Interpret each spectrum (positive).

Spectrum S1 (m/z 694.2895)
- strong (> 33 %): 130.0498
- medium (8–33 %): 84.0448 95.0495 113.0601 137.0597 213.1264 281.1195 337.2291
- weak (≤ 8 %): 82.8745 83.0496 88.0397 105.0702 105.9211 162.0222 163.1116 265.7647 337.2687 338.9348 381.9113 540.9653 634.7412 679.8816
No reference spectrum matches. Formula: undetermined. Fragments with one fitting formula: 130.0498 C5H8NO3+, 113.0601 C6H9O2+, 105.0702 C8H9+, 95.0495 C6H7O+, 88.0397 C3H6NO2+, 84.0448 C4H6NO+. It comes off at 366 s.

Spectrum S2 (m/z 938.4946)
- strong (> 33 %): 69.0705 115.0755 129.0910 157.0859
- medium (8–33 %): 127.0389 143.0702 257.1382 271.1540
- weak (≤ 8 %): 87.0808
Tentative composition C55H69N3NaO9+. This ion alone may not settle the call. It comes off at 486 s.
Assigned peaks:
271.1540: C14H23O5+
257.1382: C13H21O5+
157.0859: C8H13O3+
143.0702: C7H11O3+
129.0910: C7H13O2+
127.0389: C6H7O3+
115.0755: C6H11O2+
87.0808: C5H11O+
69.0705: C5H9+

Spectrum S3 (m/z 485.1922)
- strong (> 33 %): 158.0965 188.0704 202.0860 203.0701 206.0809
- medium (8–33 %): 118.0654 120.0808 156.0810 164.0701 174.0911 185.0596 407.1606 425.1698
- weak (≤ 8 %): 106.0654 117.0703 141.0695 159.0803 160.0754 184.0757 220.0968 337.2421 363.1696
Tentatively CC(=O)OC(c1ccccc1)C(NC(=O)C1(N)CCC(O)(c2ccccc2)C1OC(C)=O)C(=O)O or a related isomer (C25H28N2O8, [M+H]+). Likely class: Carboxylic acids and derivatives. It comes off at 281 s.
Ranked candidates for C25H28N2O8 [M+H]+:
CC(=O)OC(c1ccccc1)C(NC(=O)C1(N)CCC(O)(c2ccccc2)C1OC(C)=O)C(=O)O 38%
something else 62%
Assigned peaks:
425.1698: C23H25N2O6+
407.1606: C23H23N2O5+
363.1696: C22H23N2O3+
220.0968: C12H14NO3+
206.0809: C11H12NO3+
203.0701: C12H11O3+
202.0860: C12H12NO2+
188.0704: C11H10NO2+
185.0596: C12H9O2+
184.0757: C12H10NO+
174.0911: C11H12NO+
164.0701: C9H10NO2+
160.0754: C10H10NO+
159.0803: C11H11O+
158.0965: C11H12N+
156.0810: C11H10N+
141.0695: C11H9+
120.0808: C8H10N+
118.0654: C8H8N+
117.0703: C9H9+
106.0654: C7H8N+

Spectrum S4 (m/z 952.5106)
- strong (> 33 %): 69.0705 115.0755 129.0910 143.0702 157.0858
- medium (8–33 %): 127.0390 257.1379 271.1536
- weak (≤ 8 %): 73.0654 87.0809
Tentative composition C45H78NO20+. It comes off at 499 s.
Assigned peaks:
271.1536: C14H23O5+
257.1379: C13H21O5+
157.0858: C8H13O3+
143.0702: C7H11O3+
129.0910: C7H13O2+
127.0390: C6H7O3+
115.0755: C6H11O2+
87.0809: C5H11O+
73.0654: C4H9O+
69.0705: C5H9+

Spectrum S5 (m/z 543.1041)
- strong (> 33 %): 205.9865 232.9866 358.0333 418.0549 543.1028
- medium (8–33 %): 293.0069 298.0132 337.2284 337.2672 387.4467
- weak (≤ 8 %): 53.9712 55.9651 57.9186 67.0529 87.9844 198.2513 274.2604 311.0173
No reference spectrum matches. Candidate ion formulas, none certain: C23H24N2NaO10S+ (score 0.16, explains 64%). It comes off at 314 s.

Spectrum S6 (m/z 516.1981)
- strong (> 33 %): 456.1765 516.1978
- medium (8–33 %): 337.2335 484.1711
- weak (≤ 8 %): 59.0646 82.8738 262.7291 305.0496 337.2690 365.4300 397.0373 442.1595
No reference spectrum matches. Formula: undetermined. Mass differences fit CH4O to 484.1711, C2H4O2 to 456.1765. It comes off at 294 s.

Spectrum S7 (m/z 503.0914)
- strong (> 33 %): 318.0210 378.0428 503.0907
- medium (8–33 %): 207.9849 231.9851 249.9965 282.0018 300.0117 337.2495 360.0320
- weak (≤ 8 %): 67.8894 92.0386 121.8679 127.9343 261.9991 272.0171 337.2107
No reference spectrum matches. Candidate ion formulas, none certain: C15H24N2O15P+ (score 0.10, explains 79%). Mass differences fit C8H13NO5 to 300.0117. It comes off at 301 s.

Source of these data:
Organism: Calathea
Acquired on: Orbitrap Fusion
Material: stem
Setting: botanical garden, adult live plants
Study: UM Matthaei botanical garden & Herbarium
Keywords: Plant peptides
